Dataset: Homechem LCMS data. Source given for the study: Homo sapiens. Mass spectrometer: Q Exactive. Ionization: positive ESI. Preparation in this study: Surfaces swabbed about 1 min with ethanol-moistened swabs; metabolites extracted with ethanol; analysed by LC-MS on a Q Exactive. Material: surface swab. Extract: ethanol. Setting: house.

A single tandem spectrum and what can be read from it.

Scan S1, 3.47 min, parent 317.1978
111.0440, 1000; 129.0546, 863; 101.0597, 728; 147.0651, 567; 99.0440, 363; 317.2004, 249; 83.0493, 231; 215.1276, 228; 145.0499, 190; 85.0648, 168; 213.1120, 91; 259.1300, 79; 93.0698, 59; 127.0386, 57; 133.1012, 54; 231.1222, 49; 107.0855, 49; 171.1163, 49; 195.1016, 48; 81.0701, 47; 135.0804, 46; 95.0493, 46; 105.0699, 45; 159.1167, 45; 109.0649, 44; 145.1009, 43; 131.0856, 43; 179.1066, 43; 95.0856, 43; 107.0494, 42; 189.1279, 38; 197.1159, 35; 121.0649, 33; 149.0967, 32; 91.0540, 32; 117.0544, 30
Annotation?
Best ion formula, uncertain: C16H29O6+. Estimated probability 0.61.
Assigned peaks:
81.0701: C6H9+
83.0493: C5H7O+
85.0648: C5H9O+
93.0698: C7H9+
95.0493: C6H7O+
95.0856: C7H11+
99.0440: C5H7O2+
101.0597: C5H9O2+
105.0699: C8H9+
107.0494: C7H7O+
107.0855: C8H11+
109.0649: C7H9O+
111.0440: C6H7O2+
127.0386: C6H7O3+
129.0546: C6H9O3+
131.0856: C10H11+
133.1012: C10H13+
135.0804: C9H11O+
145.0499: C6H9O4+
145.1009: C11H13+
147.0651: C6H11O4+
159.1167: C12H15+
171.1163: C13H15+
213.1120: C11H17O4+
215.1276: C11H19O4+
231.1222: C11H19O5+ loss of C5H10O
